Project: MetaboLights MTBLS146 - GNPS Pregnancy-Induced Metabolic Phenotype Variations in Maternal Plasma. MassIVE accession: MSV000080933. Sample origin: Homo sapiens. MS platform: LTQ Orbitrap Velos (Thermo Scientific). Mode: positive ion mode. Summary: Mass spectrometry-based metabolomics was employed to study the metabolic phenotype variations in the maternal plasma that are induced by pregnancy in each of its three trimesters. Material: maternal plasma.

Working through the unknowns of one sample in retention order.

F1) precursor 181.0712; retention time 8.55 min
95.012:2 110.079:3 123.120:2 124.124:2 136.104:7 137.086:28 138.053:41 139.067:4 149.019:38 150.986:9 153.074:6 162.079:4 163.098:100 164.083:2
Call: Best ion formula, uncertain: C7H9N4O2+. This scan alone may not settle the call. Some main peaks are unassigned, so the spectrum may be mixed.

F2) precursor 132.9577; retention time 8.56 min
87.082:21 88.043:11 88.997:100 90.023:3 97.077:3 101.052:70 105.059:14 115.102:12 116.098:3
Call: Reads as inorganic or metal-containing ion. This scan alone may not settle the call. (p = 0.75)

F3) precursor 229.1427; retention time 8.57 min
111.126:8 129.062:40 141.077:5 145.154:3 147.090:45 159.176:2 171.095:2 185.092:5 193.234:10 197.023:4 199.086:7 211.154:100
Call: Best ion formula, uncertain: C12H21O4+. This scan alone may not settle the call. Some main peaks are unassigned, so the spectrum may be mixed.

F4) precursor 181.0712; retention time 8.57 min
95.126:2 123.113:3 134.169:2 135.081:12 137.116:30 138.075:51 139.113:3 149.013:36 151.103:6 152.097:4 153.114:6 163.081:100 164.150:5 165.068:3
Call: Best ion formula, uncertain: C7H9N4O2+. This scan alone may not settle the call. Some main peaks are unassigned, so the spectrum may be mixed.

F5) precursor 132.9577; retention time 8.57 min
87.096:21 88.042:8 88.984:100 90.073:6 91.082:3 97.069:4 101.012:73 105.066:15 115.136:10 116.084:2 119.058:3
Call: Reads as inorganic or metal-containing ion. This scan alone may not settle the call. (p = 0.78)

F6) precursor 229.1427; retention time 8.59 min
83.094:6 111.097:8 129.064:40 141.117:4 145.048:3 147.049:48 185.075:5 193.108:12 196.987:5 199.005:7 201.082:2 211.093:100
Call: Best ion formula, uncertain: C12H21O4+. This scan alone may not settle the call. Some main peaks are unassigned, so the spectrum may be mixed.

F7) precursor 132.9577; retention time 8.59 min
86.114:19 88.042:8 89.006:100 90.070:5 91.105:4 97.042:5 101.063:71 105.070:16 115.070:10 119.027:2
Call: Reads as inorganic or metal-containing ion. This scan alone may not settle the call. (p = 0.77)

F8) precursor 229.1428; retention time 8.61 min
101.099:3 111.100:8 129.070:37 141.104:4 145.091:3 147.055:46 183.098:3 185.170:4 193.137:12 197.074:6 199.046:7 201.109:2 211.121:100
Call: Ion formula C12H21O4+; adduct and structure open. This scan alone may not settle the call. Some main peaks are unassigned, so the spectrum may be mixed.

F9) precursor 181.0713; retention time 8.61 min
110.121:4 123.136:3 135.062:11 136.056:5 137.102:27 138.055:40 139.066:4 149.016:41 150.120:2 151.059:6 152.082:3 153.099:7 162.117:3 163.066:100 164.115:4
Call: Ion formula C7H9N4O2+; adduct and structure open. This scan alone may not settle the call. Some main peaks are unassigned, so the spectrum may be mixed.

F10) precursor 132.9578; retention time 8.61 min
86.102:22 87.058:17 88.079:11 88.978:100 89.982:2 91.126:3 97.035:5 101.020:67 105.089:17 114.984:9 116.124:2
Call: Reads as inorganic or metal-containing ion. This scan alone may not settle the call. (p = 0.72)

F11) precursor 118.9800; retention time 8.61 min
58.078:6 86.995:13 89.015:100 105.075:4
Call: Reads as inorganic or metal-containing ion. This scan alone may not settle the call. (p = 0.78)

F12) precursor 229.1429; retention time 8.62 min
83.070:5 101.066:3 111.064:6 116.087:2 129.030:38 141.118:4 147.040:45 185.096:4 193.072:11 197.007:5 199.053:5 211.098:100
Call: Best ion formula, uncertain: C12H21O4+. This scan alone may not settle the call. Some main peaks are unassigned, so the spectrum may be mixed.

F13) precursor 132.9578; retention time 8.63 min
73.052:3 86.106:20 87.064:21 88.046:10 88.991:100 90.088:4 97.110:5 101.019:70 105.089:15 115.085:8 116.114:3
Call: Reads as inorganic or metal-containing ion. This scan alone may not settle the call. (p = 0.68)

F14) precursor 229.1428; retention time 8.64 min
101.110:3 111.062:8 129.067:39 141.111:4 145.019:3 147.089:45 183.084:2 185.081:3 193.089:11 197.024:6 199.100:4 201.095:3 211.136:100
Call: Best ion formula, uncertain: C12H21O4+. This scan alone may not settle the call. Some main peaks are unassigned, so the spectrum may be mixed.

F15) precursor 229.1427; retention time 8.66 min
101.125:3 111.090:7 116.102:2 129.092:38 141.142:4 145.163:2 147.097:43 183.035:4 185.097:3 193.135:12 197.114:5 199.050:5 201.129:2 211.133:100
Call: Ion C12H21O4+, likely [M+H]+ of C12H20O4; structure open. This scan alone may not settle the call. (p = 0.71).
Peak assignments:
m/z 129.092 C7H13O2+
m/z 211.133 C12H19O3+ (loss of H2O)

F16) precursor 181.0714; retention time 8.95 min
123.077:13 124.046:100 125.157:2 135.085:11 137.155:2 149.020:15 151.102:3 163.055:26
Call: Best ion formula, uncertain: C7H9N4O2+. This scan alone may not settle the call. Some main peaks are unassigned, so the spectrum may be mixed.

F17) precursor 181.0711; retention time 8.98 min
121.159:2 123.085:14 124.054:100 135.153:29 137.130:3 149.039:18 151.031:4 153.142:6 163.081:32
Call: Best ion formula, uncertain: C7H9N4O2+. This scan alone may not settle the call. Some main peaks are unassigned, so the spectrum may be mixed.

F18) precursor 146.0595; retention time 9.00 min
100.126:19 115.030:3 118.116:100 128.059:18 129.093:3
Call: Best ion formula, uncertain: C9H8NO+. This scan alone may not settle the call. Some main peaks are unassigned, so the spectrum may be mixed.

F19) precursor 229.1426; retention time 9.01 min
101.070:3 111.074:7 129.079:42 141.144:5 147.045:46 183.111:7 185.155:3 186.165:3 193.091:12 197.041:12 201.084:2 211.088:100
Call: Ion formula C12H21O4+; adduct and structure open. This scan alone may not settle the call. Some main peaks are unassigned, so the spectrum may be mixed.

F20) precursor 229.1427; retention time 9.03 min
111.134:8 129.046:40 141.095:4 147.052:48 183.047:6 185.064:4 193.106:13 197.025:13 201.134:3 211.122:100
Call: Best ion formula, uncertain: C12H21O4+. This scan alone may not settle the call. Some main peaks are unassigned, so the spectrum may be mixed.

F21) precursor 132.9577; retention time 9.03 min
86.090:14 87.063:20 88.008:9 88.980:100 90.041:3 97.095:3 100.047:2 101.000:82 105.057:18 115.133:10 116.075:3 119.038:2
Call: Reads as inorganic or metal-containing ion. This scan alone may not settle the call. (p = 0.72)

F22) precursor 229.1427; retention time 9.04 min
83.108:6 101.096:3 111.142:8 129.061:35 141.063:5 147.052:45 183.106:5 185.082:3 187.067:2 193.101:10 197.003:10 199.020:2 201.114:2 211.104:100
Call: Best ion formula, uncertain: C12H21O4+. This scan alone may not settle the call. Some main peaks are unassigned, so the spectrum may be mixed.

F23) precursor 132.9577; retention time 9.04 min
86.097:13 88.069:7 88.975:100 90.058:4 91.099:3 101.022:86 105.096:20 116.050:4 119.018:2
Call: Reads as inorganic or metal-containing ion. This scan alone may not settle the call. (p = 0.78)

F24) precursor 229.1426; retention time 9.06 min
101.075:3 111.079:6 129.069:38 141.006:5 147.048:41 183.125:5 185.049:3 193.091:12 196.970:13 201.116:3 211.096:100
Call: Best ion formula, uncertain: C12H21O4+. This scan alone may not settle the call. Some main peaks are unassigned, so the spectrum may be mixed.

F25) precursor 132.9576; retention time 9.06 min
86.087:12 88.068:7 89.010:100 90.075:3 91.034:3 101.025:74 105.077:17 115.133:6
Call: Reads as inorganic or metal-containing ion. This scan alone may not settle the call. (p = 0.75)
